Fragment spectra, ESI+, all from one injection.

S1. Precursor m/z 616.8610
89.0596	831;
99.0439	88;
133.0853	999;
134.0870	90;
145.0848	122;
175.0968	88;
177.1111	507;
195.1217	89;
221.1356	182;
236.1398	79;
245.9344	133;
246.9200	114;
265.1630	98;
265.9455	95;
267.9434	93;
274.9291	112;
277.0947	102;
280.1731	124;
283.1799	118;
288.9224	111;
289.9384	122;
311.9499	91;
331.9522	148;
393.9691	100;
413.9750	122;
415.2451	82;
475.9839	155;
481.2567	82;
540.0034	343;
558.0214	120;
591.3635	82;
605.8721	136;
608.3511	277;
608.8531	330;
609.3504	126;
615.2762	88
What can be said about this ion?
Reads as inorganic or metal-containing ion. A better scan would help confirm this. tR 201 s.

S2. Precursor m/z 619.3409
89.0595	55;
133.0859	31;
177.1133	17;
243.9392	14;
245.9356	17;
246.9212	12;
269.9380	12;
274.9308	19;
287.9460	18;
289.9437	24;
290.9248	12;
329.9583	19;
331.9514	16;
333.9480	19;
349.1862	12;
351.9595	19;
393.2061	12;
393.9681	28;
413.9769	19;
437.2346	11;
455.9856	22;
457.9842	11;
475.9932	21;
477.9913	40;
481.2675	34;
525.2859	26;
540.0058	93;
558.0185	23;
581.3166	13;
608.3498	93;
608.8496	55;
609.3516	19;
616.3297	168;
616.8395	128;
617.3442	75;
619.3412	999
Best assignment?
Low-mass fragments fit 89.0595 C4H9O2+. No formula scored well. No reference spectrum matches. tR 200 s.

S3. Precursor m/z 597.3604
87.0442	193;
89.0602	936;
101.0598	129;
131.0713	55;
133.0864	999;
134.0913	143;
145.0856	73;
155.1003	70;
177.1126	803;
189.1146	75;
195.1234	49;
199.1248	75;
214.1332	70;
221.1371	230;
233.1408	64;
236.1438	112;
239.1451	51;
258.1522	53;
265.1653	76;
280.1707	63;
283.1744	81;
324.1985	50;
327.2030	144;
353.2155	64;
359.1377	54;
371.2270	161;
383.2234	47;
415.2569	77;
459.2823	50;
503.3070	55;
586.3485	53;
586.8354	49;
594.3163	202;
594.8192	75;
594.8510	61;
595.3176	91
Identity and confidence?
Low-mass fragments fit 101.0598 C5H9O2+, 89.0602 C4H9O2+, 87.0442 C4H7O2+. No formula scored well. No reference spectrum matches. tR 200 s.

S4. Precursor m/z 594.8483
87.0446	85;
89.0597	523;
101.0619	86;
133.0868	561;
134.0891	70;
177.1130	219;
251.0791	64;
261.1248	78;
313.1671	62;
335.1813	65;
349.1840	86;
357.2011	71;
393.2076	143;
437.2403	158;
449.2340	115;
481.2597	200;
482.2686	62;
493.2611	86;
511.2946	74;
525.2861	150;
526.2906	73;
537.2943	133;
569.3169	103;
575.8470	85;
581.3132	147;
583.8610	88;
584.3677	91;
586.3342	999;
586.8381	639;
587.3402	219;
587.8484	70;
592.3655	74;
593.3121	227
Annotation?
Low-mass fragments fit 89.0597 C4H9O2+, 87.0446 C4H7O2+. No formula scored well. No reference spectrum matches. tR 198 s.

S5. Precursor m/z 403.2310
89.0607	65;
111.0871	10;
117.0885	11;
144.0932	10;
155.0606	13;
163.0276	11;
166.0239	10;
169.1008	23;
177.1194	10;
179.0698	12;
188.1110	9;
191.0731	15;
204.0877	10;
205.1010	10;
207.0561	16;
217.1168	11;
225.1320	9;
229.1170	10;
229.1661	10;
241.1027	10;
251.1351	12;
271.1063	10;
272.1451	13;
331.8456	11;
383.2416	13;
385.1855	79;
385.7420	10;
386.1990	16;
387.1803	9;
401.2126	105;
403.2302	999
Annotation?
Ion formula probably C24H35O3S+. A better scan would help confirm this. tR 197 s.

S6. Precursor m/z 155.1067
79.0575	22;
81.0692	69 C6H9+ (C3H6O2 lost);
85.0288	200 C4H5O2+ (C5H10 lost);
90.9485	23;
93.0698	44 C7H9+ (C2H6O2 lost);
95.0859	465 C7H11+ (C2H4O2 lost);
97.0633	33;
97.9926	30;
99.0814	72 C6H11O+ (C3H4O lost);
100.0899	26;
101.0607	59 C5H9O2+ (C4H6 lost);
104.0202	40;
109.1019	367 C8H13+ (CH2O2 lost);
111.0739	22;
113.0582	195;
113.9637	61;
115.0064	49;
116.9800	23;
119.0856	95 C9H11+ (2 H2O lost);
123.1136	26;
127.1103	24;
129.9820	29;
131.0423	34;
131.0559	34;
131.9759	80;
137.0972	319 C9H13O+ (H2O lost);
140.0584	112;
141.1253	29;
143.0629	31;
143.9936	26;
144.0123	26;
144.0345	31;
149.0634	36;
152.0677	26;
153.0643	35;
155.1070	999 C9H15O2+ precursor
Identity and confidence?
Likely formula C9H14O2 ([M+H]+, ion C9H15O2+). A better scan would help confirm this. tR 204 s.
Ranked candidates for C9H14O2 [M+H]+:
- 5-pent-1-enyloxolan-2-one, CCCC=CC1CCC(=O)O1: 0.13
- 5-(3-methylbut-1-enyl)oxolan-2-one, CC(C)C=CC1CCC(=O)O1: 0.04
- something else: 0.83

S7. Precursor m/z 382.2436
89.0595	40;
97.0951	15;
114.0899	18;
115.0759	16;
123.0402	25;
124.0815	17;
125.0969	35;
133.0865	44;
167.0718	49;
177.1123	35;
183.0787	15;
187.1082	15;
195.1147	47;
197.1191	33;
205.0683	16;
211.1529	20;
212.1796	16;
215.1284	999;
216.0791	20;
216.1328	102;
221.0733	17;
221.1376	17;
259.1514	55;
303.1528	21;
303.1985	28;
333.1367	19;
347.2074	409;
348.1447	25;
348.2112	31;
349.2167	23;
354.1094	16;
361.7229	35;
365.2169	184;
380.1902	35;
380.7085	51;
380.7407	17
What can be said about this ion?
Likely formula C17H32O8 ([M+NH4]+, ion C17H36NO8+). Much of the strong signal is not assigned to this ion. tR 206 s.

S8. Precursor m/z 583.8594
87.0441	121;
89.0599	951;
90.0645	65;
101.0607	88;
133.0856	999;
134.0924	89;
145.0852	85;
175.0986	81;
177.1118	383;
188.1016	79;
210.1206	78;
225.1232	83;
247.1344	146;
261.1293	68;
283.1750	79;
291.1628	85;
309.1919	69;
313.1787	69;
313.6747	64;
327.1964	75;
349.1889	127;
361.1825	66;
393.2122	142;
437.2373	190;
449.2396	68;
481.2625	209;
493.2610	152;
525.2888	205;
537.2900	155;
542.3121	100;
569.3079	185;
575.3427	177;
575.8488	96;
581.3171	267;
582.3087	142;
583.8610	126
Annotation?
Low-mass fragments fit 89.0599 C4H9O2+, 87.0441 C4H7O2+. No formula scored well. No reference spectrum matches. tR 199 s.

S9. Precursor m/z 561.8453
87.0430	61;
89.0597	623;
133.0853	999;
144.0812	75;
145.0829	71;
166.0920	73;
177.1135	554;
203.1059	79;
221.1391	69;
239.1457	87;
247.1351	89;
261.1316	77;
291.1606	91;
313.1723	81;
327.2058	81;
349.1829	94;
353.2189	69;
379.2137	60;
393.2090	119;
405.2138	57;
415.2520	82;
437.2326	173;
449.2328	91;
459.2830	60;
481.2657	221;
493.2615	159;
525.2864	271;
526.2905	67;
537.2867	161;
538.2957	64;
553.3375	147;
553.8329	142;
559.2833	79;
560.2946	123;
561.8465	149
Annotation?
Low-mass fragments fit 144.0812 C10H10N+, 89.0597 C4H9O2+. No formula scored well. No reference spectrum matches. tR 197 s.

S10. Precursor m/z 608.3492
87.0446	168 C4H7O2+;
89.0599	778 C4H9O2+;
90.0613	76;
101.0604	118 C5H9O2+;
133.0862	999;
145.0864	127 C7H13O3+;
167.0675	96;
177.1104	379;
219.1232	129 C10H19O5+;
233.1386	70 C11H21O5+;
254.1462	79;
269.1467	102;
283.1740	77;
291.1649	118;
305.1572	113;
309.1997	79;
335.1857	136;
379.2138	76;
393.2069	157;
437.2331	135;
481.2578	207;
493.2765	77;
525.2896	258;
569.3145	249;
581.3155	90;
586.3392	81;
587.3342	96;
597.3636	258;
605.3114	121;
605.8235	67;
605.8666	73;
606.2640	92;
606.3115	155;
606.3591	71;
608.3499	406 C25H54NO15+ precursor
Annotation?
Ion formula probably C25H54NO15+. The call may need more than this one scan. tR 201 s.
Ranked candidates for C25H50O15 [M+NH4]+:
- OCCOCCOCCOCCOCCOCCOCCOCCOCCOCCOC1OCC(O)C(O)C1O (in silico): 0.07
- OCCOCCOCCOCCOCCOCCOCCOCCOCCOCCOC1OC(CO)C(O)C1O (in silico): 0.03
- something else: 0.90

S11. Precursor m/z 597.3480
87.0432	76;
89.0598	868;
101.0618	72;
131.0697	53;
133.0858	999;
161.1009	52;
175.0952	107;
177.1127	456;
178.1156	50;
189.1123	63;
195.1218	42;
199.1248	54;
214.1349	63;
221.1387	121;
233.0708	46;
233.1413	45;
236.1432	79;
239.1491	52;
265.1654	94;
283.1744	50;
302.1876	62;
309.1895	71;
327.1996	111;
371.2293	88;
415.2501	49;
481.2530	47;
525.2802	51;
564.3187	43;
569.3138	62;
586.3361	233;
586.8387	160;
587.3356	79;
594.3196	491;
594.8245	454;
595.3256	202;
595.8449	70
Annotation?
Low-mass fragments fit 89.0598 C4H9O2+. No formula scored well. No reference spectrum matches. tR 199 s.

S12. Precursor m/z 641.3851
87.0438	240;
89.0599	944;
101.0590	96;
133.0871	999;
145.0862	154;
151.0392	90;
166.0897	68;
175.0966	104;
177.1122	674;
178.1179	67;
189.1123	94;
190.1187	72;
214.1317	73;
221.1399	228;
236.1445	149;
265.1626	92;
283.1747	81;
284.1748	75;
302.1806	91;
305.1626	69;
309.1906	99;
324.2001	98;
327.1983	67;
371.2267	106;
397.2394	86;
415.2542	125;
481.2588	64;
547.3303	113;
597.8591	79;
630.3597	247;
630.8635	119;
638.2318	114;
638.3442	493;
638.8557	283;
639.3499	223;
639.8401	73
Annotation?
Low-mass fragments fit 145.0862 C7H13O3+, 89.0599 C4H9O2+. No formula scored well. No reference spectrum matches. tR 204 s.

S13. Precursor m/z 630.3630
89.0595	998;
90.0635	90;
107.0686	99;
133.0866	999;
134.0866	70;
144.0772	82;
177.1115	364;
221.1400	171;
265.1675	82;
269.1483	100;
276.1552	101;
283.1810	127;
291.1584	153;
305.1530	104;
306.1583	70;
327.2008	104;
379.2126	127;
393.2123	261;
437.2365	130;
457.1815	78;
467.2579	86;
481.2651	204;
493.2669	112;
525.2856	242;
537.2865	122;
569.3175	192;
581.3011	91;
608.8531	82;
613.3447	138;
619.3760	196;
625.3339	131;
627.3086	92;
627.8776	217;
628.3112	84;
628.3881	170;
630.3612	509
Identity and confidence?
Low-mass fragments fit 144.0772 C5H10N3O2+, 89.0595 C4H9O2+. No formula scored well. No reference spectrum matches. tR 202 s.

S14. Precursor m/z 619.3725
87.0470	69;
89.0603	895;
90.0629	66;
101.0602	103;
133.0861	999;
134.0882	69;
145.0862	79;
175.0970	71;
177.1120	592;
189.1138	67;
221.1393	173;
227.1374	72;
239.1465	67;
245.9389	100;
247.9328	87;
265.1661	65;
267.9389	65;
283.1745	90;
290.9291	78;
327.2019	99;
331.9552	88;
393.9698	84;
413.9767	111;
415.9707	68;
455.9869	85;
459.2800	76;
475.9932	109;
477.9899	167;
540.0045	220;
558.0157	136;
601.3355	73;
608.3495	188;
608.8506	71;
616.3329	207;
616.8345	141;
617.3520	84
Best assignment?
Low-mass fragments fit 145.0862 C7H13O3+, 101.0602 C5H9O2+, 89.0603 C4H9O2+. No formula scored well. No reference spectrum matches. tR 202 s.

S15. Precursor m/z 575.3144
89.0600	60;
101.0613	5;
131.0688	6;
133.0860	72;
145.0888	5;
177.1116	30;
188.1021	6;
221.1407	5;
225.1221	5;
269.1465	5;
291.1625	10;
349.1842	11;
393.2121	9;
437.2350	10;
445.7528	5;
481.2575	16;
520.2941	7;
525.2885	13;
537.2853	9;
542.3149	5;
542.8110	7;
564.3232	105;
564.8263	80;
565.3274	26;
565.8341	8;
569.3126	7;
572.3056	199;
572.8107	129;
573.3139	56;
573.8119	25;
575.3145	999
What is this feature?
Low-mass fragments fit 89.0600 C4H9O2+. No formula scored well. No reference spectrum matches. tR 197 s.
